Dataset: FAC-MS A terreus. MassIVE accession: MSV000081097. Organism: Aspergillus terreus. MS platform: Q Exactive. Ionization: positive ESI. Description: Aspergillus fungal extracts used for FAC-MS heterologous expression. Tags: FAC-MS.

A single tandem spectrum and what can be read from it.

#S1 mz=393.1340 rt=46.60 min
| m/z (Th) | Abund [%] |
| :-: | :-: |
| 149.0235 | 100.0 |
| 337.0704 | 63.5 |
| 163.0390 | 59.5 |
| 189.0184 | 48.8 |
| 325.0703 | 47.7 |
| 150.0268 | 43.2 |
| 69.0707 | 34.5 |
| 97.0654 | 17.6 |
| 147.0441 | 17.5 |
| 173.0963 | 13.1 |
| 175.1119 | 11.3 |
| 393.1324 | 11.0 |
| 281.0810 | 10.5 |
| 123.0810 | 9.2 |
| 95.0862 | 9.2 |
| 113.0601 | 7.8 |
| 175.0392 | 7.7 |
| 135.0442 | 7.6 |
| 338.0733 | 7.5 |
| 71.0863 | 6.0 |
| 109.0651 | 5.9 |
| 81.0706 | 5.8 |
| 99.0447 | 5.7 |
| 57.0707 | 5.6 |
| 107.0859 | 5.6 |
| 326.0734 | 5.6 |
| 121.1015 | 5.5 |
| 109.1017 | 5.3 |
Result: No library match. No formula scored well. Fragments with one fitting formula: 123.0810 C8H11O+, 121.1015 C9H13+, 113.0601 C6H9O2+, 109.1017 C8H13+, 109.0651 C7H9O+, 107.0859 C8H11+, 99.0447 C5H7O2+, 97.0654 C6H9O+, 95.0862 C7H11+.
